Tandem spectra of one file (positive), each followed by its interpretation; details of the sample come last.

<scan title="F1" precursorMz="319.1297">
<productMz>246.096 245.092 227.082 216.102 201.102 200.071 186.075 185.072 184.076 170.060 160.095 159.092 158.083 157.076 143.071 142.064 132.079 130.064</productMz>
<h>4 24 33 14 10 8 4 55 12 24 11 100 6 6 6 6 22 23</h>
<ann>"" "" "" "C13H14NO2+ loss of C3H5NO3" "C12H13N2O+ loss of C4H6O4" "C12H10NO2+ loss of C4H9NO3" "" "" "" "C11H8NO+ loss of C5H11NO4" "" "C10H11N2+ loss of C6H8O5" "" "C10H9N2+ loss of C6H10O5" "" "C10H8N+ loss of C6H11NO5" "C9H10N+ loss of C7H9NO5" "C9H8N+ loss of C7H11NO5"</ann>
</scan>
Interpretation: Likely formula C16H18N2O5 ([M+H]+, ion C16H19N2O5+). Another ion of the same compound would help confirm this. Eluted at 4.2 min.

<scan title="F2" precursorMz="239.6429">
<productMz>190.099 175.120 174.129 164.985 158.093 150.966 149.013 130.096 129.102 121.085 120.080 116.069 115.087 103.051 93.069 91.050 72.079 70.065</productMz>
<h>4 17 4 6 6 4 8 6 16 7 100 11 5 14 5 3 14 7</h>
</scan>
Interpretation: No formula scored well. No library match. Eluted at 1.4 min.

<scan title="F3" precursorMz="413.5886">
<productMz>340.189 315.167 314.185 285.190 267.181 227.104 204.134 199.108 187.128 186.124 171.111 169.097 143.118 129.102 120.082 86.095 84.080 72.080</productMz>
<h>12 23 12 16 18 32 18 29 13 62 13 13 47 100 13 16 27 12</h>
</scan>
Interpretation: Fragments with one fitting formula: 143.118 C7H15N2O+, 129.102 C6H13N2O+, 86.095 C5H12N+, 84.080 C5H10N+, 72.080 C4H10N+. Often a marker: 86.095 (leucine or isoleucine immonium), 84.080 (lysine or pipecolate immonium); isomers are possible. No formula scored well. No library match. Eluted at 3.0 min.

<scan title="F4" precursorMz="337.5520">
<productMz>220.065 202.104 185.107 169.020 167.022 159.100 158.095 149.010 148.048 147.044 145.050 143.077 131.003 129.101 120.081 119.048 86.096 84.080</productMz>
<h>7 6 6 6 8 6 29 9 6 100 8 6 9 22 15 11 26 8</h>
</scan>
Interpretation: Fragments with one fitting formula: 86.096 C5H12N+, 84.080 C5H10N+. Often a marker: 86.096 (leucine or isoleucine immonium); isomers are possible. No formula scored well. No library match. Eluted at 3.0 min.

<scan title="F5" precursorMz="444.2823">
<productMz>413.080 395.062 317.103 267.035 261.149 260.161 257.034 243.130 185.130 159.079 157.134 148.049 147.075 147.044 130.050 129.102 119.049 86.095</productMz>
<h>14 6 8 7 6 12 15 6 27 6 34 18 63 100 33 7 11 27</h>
<ann>"" "" "" "" "" "" "" "" "" "C11H11O+" "C8H17N2O+" "" "C5H11N2O3+" "C9H7O2+" "C5H8NO3+" "C6H13N2O+" "C8H7O+" "C5H12N+"</ann>
</scan>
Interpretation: Likely formula C20H37N5O6 ([M+H]+, ion C20H38N5O6+). This scan alone may not settle the call. Eluted at 2.7 min.

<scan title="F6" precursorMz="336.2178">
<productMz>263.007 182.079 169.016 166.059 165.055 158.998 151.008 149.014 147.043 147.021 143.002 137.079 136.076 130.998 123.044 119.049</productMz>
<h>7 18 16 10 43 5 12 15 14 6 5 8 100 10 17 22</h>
<ann>"" "C9H12NO3+ (*NC(Cc1ccc(O)cc1)C(=O)O)" "" "" "C9H9O3+ (*C(Cc1ccc(O)cc1)C(=O)O)" "" "" "" "C9H7O2+ loss of C10H23NO2" "" "" "" "C8H10NO+ tyrosine immonium" "" "C7H7O2+" "C8H7O+"</ann>
</scan>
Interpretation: Likely C10:0 N-Acyl Tyrosine, CCCCCCCCCC(=O)NC(Cc1ccc(O)cc1)C(=O)O (C19H29NO4, [M+H]+). Class: Carboxylic acids and derivatives. This scan alone may not settle the call. Eluted at 5.6 min.
Candidates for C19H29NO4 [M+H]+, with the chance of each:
- C10:0 N-Acyl Tyrosine, CCCCCCCCCC(=O)NC(Cc1ccc(O)cc1)C(=O)O (0.71)
- none of these (0.29)

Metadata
Source given for the study: food metagenome
MS platform: maXis
Sample: extract: methanol; material: particulate matter from fermenting juice; latitude and longitude as deposited: 33.03 N, 116.58 W; time: day 10 of fermentation; strain: apple variety Newtown Pippen; method: C18 reverse phase, positive ESI, maXis Impact HD
Study: GFOP - Food - Plate1-26;28
Tags: Food, Global FoodOmics, GFOP, Beverage
